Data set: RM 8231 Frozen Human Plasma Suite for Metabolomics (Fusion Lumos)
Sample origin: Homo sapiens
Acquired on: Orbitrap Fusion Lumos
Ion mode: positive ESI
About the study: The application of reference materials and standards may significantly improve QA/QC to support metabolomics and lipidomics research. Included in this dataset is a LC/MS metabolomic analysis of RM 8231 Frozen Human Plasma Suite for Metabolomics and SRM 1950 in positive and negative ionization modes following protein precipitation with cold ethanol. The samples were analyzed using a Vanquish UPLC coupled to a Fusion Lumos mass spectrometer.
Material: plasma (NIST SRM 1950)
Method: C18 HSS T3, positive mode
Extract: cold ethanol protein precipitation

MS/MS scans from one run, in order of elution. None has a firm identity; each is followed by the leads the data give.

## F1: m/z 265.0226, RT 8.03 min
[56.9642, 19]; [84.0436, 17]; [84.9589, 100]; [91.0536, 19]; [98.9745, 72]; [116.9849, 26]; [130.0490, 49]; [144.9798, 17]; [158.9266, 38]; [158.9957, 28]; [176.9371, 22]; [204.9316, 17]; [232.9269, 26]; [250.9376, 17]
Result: Losses from the precursor: C6H12O6 to 84.9589. Fragments with one fitting formula: 130.0490 C5H8NO3+, 84.0436 C4H6NO+. Possible markers: 84.0436 (glutamate or glutamine fragment).

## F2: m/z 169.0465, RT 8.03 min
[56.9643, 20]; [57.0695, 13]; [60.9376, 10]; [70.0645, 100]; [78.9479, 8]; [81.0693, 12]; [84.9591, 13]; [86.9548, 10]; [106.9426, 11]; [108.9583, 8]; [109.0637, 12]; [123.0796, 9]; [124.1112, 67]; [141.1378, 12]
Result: Fragments with one fitting formula: 109.0637 C7H9O+, 57.0695 C4H9+.

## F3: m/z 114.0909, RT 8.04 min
[55.0175, 5] [C3H3O+ (loss of C3H9N)]; [55.0539, 5] [C4H7+ (loss of C2H5NO)]; [58.0282, 6] [C2H4NO+ (loss of C4H8)]; [68.0489, 32] [C4H6N+ (loss of C2H6O)]; [69.0693, 13] [C5H9+ (loss of CH3NO)]; [70.0645, 12] [C4H8N+ (loss of C2H4O)]; [71.0485, 7] [C4H7O+ (loss of C2H5N)]; [72.0437, 9] [C3H6NO+ (loss of C3H6)]; [79.0535, 9] [C6H7+ (loss of H2O + NH3)]; [84.0800, 9] [C5H10N+ (loss of CH2O)]; [86.0593, 7] [C4H8NO+ (loss of C2H4)]; [86.0706, 12]; [96.0800, 8] [C6H10N+ (loss of H2O)]; [114.0904, 100] [C6H12NO+ (precursor)]
Result: C6H12NO+; most likely C6H11NO as [M+H]+. No structure assigned.
Candidates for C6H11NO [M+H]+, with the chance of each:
  Caprolactam, OC1=NCCCCC1, p=0.33
  2-imino-4-methylpentanal, CC(C)CC(=N)C=O, p=0.05
  2-iminohexanal, CCCCC(=N)C=O, p=0.05
  none of these, p=0.57

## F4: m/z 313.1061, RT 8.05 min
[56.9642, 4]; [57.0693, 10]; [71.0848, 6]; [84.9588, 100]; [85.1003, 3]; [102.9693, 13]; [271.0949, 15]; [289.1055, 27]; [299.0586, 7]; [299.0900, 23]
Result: Ion formula probably C18H17O5+. The call may need more than this one scan. Some main peaks are unassigned, so the spectrum may be mixed.

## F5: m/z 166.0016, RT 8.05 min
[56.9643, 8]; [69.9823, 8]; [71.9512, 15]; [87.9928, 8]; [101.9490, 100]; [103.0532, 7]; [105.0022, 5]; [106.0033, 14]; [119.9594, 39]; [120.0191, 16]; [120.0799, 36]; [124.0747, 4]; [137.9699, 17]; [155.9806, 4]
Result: Losses from the precursor: C2H4 to 137.9699, C2H6O to 119.9594.

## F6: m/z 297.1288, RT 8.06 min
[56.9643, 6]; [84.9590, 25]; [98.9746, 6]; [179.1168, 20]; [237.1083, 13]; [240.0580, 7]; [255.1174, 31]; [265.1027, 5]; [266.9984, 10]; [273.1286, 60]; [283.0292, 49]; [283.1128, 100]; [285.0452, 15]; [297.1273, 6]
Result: Losses from the precursor: C2H2O to 255.1174, C2H4O2 to 237.1083.

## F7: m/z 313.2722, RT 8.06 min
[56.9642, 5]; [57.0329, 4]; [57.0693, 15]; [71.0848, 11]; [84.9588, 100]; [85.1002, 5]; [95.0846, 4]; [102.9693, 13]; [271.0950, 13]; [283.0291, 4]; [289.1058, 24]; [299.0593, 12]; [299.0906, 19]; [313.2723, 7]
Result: Ion formula probably C19H37O3+. Some main peaks are unassigned, so the spectrum may be mixed.

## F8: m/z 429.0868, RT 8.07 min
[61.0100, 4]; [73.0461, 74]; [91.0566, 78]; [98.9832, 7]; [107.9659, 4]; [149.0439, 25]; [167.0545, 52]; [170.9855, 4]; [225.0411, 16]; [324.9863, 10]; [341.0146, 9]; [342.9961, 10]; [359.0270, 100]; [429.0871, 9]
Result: Likely siloxane background ion.
